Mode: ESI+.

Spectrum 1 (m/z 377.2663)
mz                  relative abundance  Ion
95.051              3
95.086              2                   C7H11+
105.071             2
107.085             2                   C8H11+
113.060             13                  C6H9O2+
114.063             2
121.103             2
125.020             6
133.101             4                   C10H13+
145.102             2                   C11H13+
173.134             1
295.262             8                   C17H36NaO2+ (C4H2O2 lost)
317.249             2                   C21H33O2+ (H5NaO2 lost)
377.267             100                 C21H38NaO4+ (precursor)
Ion C21H38NaO4+, likely [M+Na]+ of C21H38O4; structure open. A better scan would help confirm this. Confidence 0.90. Eluted at 523 s.

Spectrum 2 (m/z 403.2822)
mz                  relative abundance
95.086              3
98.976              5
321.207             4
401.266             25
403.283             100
Tentative composition C23H40NaO4+. Eluted at 500 s.

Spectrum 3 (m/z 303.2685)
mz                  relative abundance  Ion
81.035              100
81.071              54                  C6H9+
91.055              59                  C7H7+
93.070              55                  C7H9+
95.086              66                  C7H11+
105.070             64                  C8H9+
107.086             48                  C8H11+
109.102             40                  C8H13+
119.086             54                  C9H11+
121.102             44                  C9H13+
131.086             83                  C10H11+
133.102             58                  C10H13+
145.101             65                  C11H13+
303.268             60                  C21H35O+ (precursor)
Ion formula C21H35O+; adduct and structure open. Confidence 1.00. Eluted at 520 s.
Candidates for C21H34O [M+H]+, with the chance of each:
  2-[(8Z,11Z)-heptadeca-8,11-dienyl]furan, CCCCCC=CCC=CCCCCCCCc1ccco1 0.11
  other 0.89

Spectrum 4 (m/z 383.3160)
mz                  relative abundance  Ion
79.055              40
81.072              58
91.056              33
93.071              74
95.087              100
107.086             48                  C8H11+
109.102             71                  C8H13+
121.101             97                  C9H13+
133.101             54                  C10H13+
135.117             72                  C10H15+
147.117             39                  C11H15+
149.135             41
161.133             39                  C12H17+
175.147             34
Ion C23H43O4+, likely [M+H]+ of C23H42O4; structure open. Confidence 0.96. Eluted at 511 s.

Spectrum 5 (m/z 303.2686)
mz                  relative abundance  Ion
81.035              100
81.071              38                  C6H9+
91.055              54                  C7H7+
93.071              57
95.086              63                  C7H11+
105.070             54                  C8H9+
107.086             41                  C8H11+
119.086             40                  C9H11+
121.101             41                  C9H13+
131.086             72                  C10H11+
133.101             44                  C10H13+
145.101             53                  C11H13+
159.117             41                  C12H15+
303.269             41                  C21H35O+ (precursor)
Ion formula C21H35O+; adduct and structure open. Confidence 1.00. Eluted at 521 s.
Candidates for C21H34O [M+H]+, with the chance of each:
  2-[(8Z,11Z)-heptadeca-8,11-dienyl]furan, CCCCCC=CCC=CCCCCCCCc1ccco1 0.11
  other 0.89

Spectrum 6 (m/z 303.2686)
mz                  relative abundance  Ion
79.055              27                  C6H7+
81.035              100
81.071              46
91.055              57
93.071              57
95.050              27                  C6H7O+
95.087              63
105.070             47                  C8H9+
119.087             30
121.102             34                  C9H13+
131.086             60                  C10H11+
133.102             31                  C10H13+
145.102             47                  C11H13+
159.117             30                  C12H15+
Ion formula C21H35O+; adduct and structure open. Confidence 1.00. Eluted at 516 s.
Candidates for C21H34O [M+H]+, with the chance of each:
  2-[(8Z,11Z)-heptadeca-8,11-dienyl]furan, CCCCCC=CCC=CCCCCCCCc1ccco1 0.11
  other 0.89

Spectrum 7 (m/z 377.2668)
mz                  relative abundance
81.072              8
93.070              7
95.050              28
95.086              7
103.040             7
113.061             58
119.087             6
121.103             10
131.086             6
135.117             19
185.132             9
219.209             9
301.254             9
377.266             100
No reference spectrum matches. No formula scored well. Fragments with one fitting formula: 135.117 C10H15+, 131.086 C10H11+, 93.070 C7H9+. Eluted at 509 s.

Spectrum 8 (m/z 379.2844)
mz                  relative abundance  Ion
81.071              8
93.071              10                  C7H9+
95.050              49                  C6H7O+
95.086              10                  C7H11+
107.086             8                   C8H11+
113.060             100                 C6H9O2+
119.086             9                   C9H11+
121.102             12                  C9H13+
131.086             10                  C10H11+
133.101             9                   C10H13+
135.117             13                  C10H15+
145.101             9                   C11H13+
147.117             8                   C11H15+
301.252             8                   C21H33O+ (C2H6O3 lost)
Ion C23H39O4+, likely [M+H]+ of C23H38O4; structure open. Confidence 0.71. Eluted at 506 s.
Candidates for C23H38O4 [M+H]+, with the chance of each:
  Persenone A, CCCCCC=CCC=CCCCCCC=CC(=O)CC(O)COC(C)=O 0.49
  other 0.51

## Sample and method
Source given for the study: food metagenome
MS platform: maXis
Study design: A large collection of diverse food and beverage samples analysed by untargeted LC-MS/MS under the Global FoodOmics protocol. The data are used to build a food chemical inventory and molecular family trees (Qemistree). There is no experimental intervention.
Sample: material: organic avocado from mexico, peel of avocado, from whole foods la jolla; method: dilution 1x
Project: GFOP - subsets - Qemistree
Keywords: food, global foodomics
